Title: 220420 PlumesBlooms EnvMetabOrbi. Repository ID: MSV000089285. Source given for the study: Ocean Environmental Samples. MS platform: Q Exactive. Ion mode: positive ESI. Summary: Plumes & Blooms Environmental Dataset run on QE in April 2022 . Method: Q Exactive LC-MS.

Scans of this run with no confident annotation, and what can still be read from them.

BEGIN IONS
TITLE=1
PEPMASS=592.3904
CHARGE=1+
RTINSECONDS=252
592.3923 9 C26H58NO13+ precursor
547.3336 11 C24H51O13+
177.1124 20 C8H17O4+
133.0861 75 C6H13O3+
89.0599 100 C4H9O2+
87.0442 13 C4H7O2+
END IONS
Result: Tentatively OCCOCCOCCOCCOCCOCCCCOCCOCCOCCOCCOCCOCCO or a related isomer (C26H54O13, [M+NH4]+). Likely class: Organooxygen compounds.
Possible structures for C26H54O13 [M+NH4]+ (probability): CCOCCOCCOCCOCCOCCOCCOCCOCCOCCOCCOCCOCCO (30%); OCCOCCOCCOCCOCCOCCCCOCCOCCOCCOCCOCCOCCO (5%); something else (65%)

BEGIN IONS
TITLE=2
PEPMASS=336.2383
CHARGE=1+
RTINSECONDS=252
336.2380 6 C16H34NO6+ precursor
239.1646 10 C14H23O3+
215.1283 44
181.1227 28 C11H17O2+
157.0863 6 C8H13O3+
155.1069 6 C9H15O2+
141.0914 10 C8H13O2+
139.1119 7 C9H15O+
137.0963 21 C9H13O+
123.0806 100 C8H11O+
121.1014 13 C9H13+
115.0755 36 C6H11O2+
109.1013 7 C8H13+
101.0598 44 C5H9O2+
99.0443 22 C5H7O2+
97.0650 77 C6H9O+
95.0857 28 C7H11+
88.0758 5
END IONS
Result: Likely formula C16H30O6 ([M+NH4]+, ion C16H34NO6+).

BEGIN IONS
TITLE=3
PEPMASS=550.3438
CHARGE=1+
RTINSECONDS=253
415.2543 6 C18H39O10+
327.2018 4 C14H31O8+
283.1756 6 C12H27O7+
239.1492 5 C10H23O6+
219.1232 4 C10H19O5+
177.1124 18 C8H17O4+
175.0968 19 C8H15O4+
163.0967 4 C7H15O4+
133.0861 68 C6H13O3+
131.0705 28 C6H11O3+
103.0754 10 C5H11O2+
89.0599 100 C4H9O2+
87.0443 96 C4H7O2+
END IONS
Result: Likely formula C23H48O13 ([M+NH4]+, ion C23H52NO13+).

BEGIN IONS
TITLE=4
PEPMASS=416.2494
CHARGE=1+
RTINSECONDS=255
399.2665 5
351.2009 7 C16H31O8+
339.2015 5 C15H31O8+
283.1747 4 C12H27O7+
177.1122 14 C8H17O4+
175.0968 19 C8H15O4+
147.1019 5 C7H15O3+
133.0860 50 C6H13O3+
131.0704 28 C6H11O3+
117.0547 29 C5H9O3+
113.0599 6 C6H9O2+
103.0754 11 C5H11O2+
89.0599 73 C4H9O2+
87.0442 100 C4H7O2+
END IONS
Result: Likely formula C17H34O10 ([M+NH4]+, ion C17H38NO10+).
Possible structures for C17H34O10 [M+NH4]+ (probability): O=C(O)CCOCCOCCOCCOCCOCCOCCOCCO (13%); COC(=O)COCCOCCOCCOCCOCCOCCOCCO (4%); something else (83%)

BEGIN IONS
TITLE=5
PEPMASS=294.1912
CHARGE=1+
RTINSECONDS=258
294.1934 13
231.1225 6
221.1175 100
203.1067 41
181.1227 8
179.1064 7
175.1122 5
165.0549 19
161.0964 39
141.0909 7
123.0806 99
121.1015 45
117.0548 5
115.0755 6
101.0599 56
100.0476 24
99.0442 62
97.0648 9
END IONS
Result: By mass alone: 117.0548 C5H9O3+, 115.0755 C6H11O2+, 101.0599 C5H9O2+. Ranked ion formulas (unconfirmed): C13H28NO6+ 0.40.

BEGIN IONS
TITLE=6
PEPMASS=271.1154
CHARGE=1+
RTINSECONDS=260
271.1154 100 C11H20NaO6+ precursor
253.1443 8
211.1330 15
197.0785 54 C8H14NaO4+
195.0999 26 C9H16NaO3+
193.1225 13
169.1227 18 C10H17O2+
165.0886 85 C8H14NaO2+
153.0913 9 C9H13O2+
137.0580 15 C6H10NaO2+
135.0807 9 C9H11O+
123.0806 15 C8H11O+
123.0417 12 C5H8NaO2+
111.0807 10 C7H11O+
109.0648 11 C7H9O+
107.0857 10 C8H11+
97.0651 13 C6H9O+
95.0493 14 C6H7O+
END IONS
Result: Ion formula probably C11H20NaO6+.

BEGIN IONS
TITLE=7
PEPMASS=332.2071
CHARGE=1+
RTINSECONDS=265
316.2494 22
298.2380 9
288.2177 8 C15H30NO4+
272.2224 21
262.2015 50 C13H28NO4+
248.1858 21 C12H26NO4+
246.2067 100 C13H28NO3+
232.1910 74 C12H26NO3+
213.1121 13 C11H17O4+
186.1854 17 C11H24NO+
172.1700 13 C10H22NO+
118.0864 56
113.0598 9 C6H9O2+
106.0864 45
99.0441 12 C5H7O2+
97.0650 14 C6H9O+
95.0493 13 C6H7O+
88.0759 37
END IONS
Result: Ion formula probably C16H30NO6+.

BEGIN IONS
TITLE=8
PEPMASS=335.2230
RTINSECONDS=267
247.2100 6
221.1388 5
199.1255 5
177.1123 19
155.0992 5
133.0861 58
124.0807 7
102.0677 14
89.0599 100
87.0443 8 C4H7O2+
80.0547 16
END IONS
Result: Likely formula C20H30O4 ([M+H]+, ion C20H31O4+).
Possible structures for C20H30O4 [M+H]+ (probability): Prostaglandin J2, CCCCCC(O)C=CC1C(=O)C=CC1CC=CCCCC(=O)O (28%); something else (72%)

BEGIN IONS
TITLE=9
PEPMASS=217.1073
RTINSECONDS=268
217.1073 74 C10H17O5+ precursor
199.0966 11 C10H15O4+
173.0811 88 C8H13O4+
155.0704 100 C8H11O3+
129.0547 17 C6H9O3+
111.0442 63 C6H7O2+
101.0598 14 C5H9O2+
89.0598 9 C4H9O2+
83.0494 17 C5H7O+
END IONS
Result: Tentatively Lactone G (AA-DEG), O=C1CCCCC(=O)OCCOCCO1 (C10H16O5, [M+H]+).
Possible structures for C10H16O5 [M+H]+ (probability): Lactone G (AA-DEG), O=C1CCCCC(=O)OCCOCCO1 (62%); something else (38%)

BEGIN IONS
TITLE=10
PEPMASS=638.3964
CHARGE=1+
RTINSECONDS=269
283.1759 4 C12H27O7+
221.1387 5 C10H21O5+
219.1227 4 C10H19O5+
177.1125 17 C8H17O4+
175.0967 17 C8H15O4+
133.0861 69 C6H13O3+
131.0705 31 C6H11O3+
113.0597 4 C6H9O2+
103.0755 13 C5H11O2+
89.0599 100 C4H9O2+
87.0443 97 C4H7O2+
END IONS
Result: Likely formula C27H56O15 ([M+NH4]+, ion C27H60NO15+).

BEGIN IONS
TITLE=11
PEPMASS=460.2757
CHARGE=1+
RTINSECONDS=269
395.2283 6 C18H35O9+
383.2291 5 C17H35O9+
219.1230 7 C10H19O5+
177.1125 9 C8H17O4+
175.0967 21 C8H15O4+
133.0861 42 C6H13O3+
131.0705 28 C6H11O3+
113.0598 9 C6H9O2+
103.0756 6 C5H11O2+
89.0599 60 C4H9O2+
87.0442 100 C4H7O2+
END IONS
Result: Likely formula C19H38O11 ([M+NH4]+, ion C19H42NO11+).
Possible structures for C19H38O11 [M+NH4]+ (probability): O=C(O)CCOCCOCCOCCOCCOCCOCCOCCOCCO (33%); COC(=O)COCCOCCOCCOCCOCCOCCOCCOCCO (8%); something else (59%)

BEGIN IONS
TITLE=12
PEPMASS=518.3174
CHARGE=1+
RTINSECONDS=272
415.2539 35 C18H39O10+
177.1124 20 C8H17O4+
133.0861 72 C6H13O3+
131.0703 8 C6H11O3+
113.0598 7 C6H9O2+
89.0599 100 C4H9O2+
87.0442 39 C4H7O2+
END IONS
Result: Likely formula C22H44O12 ([M+NH4]+, ion C22H48NO12+).
Possible structures (probability): COC(=O)CCOCCOCCOCCOCCOCCOCCOCCOCCOCCO as [M+NH4]+ (23%); NOCCOCCOCCOCCOCCOCCOCCOCCOCCOCCOCCO as [M+H]+ (22%); something else (55%)

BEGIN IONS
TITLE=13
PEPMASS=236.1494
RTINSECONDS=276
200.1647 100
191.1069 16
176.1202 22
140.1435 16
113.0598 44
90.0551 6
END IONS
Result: By mass alone: 90.0551 C3H8NO2+.

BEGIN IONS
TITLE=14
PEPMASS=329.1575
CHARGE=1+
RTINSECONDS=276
329.1575 100 C14H26NaO7+ precursor
255.1209 17 C11H20NaO5+
237.1098 4 C11H18NaO4+
197.0787 54 C8H14NaO4+
195.0996 6 C9H16NaO3+
183.0631 29 C7H12NaO4+
181.0837 27 C8H14NaO3+
179.1041 4 C9H16NaO2+
138.0653 12
137.0575 19 C6H10NaO2+
125.0214 7 C4H6NaO3+
123.0807 5 C8H11O+
123.0418 33 C5H8NaO2+
101.0598 3 C5H9O2+
98.9840 4
97.0647 3 C6H9O+
95.0467 7 C4H8NaO+
80.0235 5
END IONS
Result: Likely formula C14H26O7 ([M+Na]+, ion C14H26NaO7+).

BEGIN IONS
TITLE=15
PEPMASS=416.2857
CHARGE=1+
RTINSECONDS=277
399.2592 32 C18H39O9+
221.1385 4 C10H21O5+
177.1124 15 C8H17O4+
161.1174 25 C8H17O3+ from *CCOCCOCCOCC
143.1064 5 C8H15O2+
133.0861 71 C6H13O3+
117.0911 90 C6H13O2+ from *CCOCCOCC
99.0805 4 C6H11O+
89.0598 100 C4H9O2+
87.0442 8 C4H7O2+
END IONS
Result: [M+NH4]+ of C18H38O9, probably 3,6,9,12,15,18,21,24-octaoxahexacosan-1-ol, CCOCCOCCOCCOCCOCCOCCOCCOCCO. Likely class: Organooxygen compounds.
Possible structures for C18H38O9 [M+NH4]+ (probability): 3,6,9,12,15,18,21,24-octaoxahexacosan-1-ol, CCOCCOCCOCCOCCOCCOCCOCCOCCO (72%); something else (28%)

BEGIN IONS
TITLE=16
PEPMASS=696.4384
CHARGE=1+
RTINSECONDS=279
177.1124 14 C8H17O4+ from *CCOCCOCCOCCO
133.0861 59 C6H13O3+ from *CCOCCOCCO
131.0705 4 C6H11O3+
89.0599 100 C4H9O2+ from *CCOCCO
87.0443 17 C4H7O2+
END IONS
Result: [M+NH4]+ of C30H62O16, probably HO-PEG15-OH, OCCOCCOCCOCCOCCOCCOCCOCCOCCOCCOCCOCCOCCOCCOCCO. Likely class: Organooxygen compounds.
Possible structures for C30H62O16 [M+NH4]+ (probability): HO-PEG15-OH, OCCOCCOCCOCCOCCOCCOCCOCCOCCOCCOCCOCCOCCOCCOCCO (89%); something else (11%)

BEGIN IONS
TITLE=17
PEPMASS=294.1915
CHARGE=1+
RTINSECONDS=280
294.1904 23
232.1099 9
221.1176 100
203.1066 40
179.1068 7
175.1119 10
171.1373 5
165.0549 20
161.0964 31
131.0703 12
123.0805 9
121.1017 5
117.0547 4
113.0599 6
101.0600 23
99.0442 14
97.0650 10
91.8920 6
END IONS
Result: Ion formula probably C13H28NO6+. This ion alone may not settle the call. Much of the strong signal is not assigned to this ion.

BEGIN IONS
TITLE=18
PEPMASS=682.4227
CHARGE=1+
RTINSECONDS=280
219.1230 4 C10H19O5+
177.1124 15 C8H17O4+
175.0969 15 C8H15O4+
163.0970 4 C7H15O4+
133.0861 56 C6H13O3+
131.0705 21 C6H11O3+
113.0598 6 C6H9O2+
103.0754 10 C5H11O2+
89.0599 86 C4H9O2+
87.0443 100 C4H7O2+
END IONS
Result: Likely formula C29H60O16 ([M+NH4]+, ion C29H64NO16+).

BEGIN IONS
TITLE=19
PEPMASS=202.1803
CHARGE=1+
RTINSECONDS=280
202.1801 100 C11H24NO2+ precursor
142.1591 43 C9H20N+
90.0550 25 C3H8NO2+
END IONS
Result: Likely formula C11H23NO2 ([M+H]+, ion C11H24NO2+). Likely class: Carboxylic acids and derivatives.

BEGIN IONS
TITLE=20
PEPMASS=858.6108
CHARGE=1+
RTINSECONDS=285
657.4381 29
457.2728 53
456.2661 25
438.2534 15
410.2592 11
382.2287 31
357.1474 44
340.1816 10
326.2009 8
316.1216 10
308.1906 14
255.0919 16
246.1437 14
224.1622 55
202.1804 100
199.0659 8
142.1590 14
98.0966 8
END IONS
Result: By mass alone: 142.1590 C9H20N+, 98.0966 C6H12N+.

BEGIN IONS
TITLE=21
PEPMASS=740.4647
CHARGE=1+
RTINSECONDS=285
177.1124 14 C8H17O4+ from *CCOCCOCCOCCO
133.0861 60 C6H13O3+ from *CCOCCOCCO
131.0705 5 C6H11O3+
89.0599 100 C4H9O2+ from *CCOCCO
87.0442 20 C4H7O2+
END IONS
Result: [M+NH4]+ of C32H66O17, probably HO-PEG16-OH, OCCOCCOCCOCCOCCOCCOCCOCCOCCOCCOCCOCCOCCOCCOCCOCCO. Likely class: Organooxygen compounds.
Possible structures for C32H66O17 [M+NH4]+ (probability): HO-PEG16-OH, OCCOCCOCCOCCOCCOCCOCCOCCOCCOCCOCCOCCOCCOCCOCCOCCO (83%); something else (17%)

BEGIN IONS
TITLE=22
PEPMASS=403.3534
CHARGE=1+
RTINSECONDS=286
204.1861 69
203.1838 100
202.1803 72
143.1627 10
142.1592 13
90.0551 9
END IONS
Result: The ion at 202.1803 would be the monomer if this is a proton-bound dimer. By mass alone: 142.1592 C9H20N+, 90.0551 C3H8NO2+.

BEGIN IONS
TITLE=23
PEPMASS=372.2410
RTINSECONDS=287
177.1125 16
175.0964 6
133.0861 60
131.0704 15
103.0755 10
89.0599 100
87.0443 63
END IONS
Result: By mass alone: 133.0861 C6H13O3+, 131.0704 C6H11O3+, 103.0755 C5H11O2+, 89.0599 C4H9O2+, 87.0443 C4H7O2+.

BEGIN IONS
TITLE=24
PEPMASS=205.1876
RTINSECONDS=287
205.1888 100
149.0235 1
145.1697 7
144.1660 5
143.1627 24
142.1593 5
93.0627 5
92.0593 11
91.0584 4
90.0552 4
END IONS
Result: Not annotated.

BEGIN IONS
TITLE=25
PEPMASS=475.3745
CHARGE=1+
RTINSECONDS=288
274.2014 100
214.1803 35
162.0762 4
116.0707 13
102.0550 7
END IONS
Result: Ranked ion formulas (unconfirmed): C25H51N2O6+ 0.87. Assuming C25H51N2O6+: main product ions: 274.2014 C14H28NO4+, 214.1803 C12H24NO2+, 162.0762 C6H12NO4+, 116.0707 C5H10NO2+, 102.0550 C4H8NO2+.
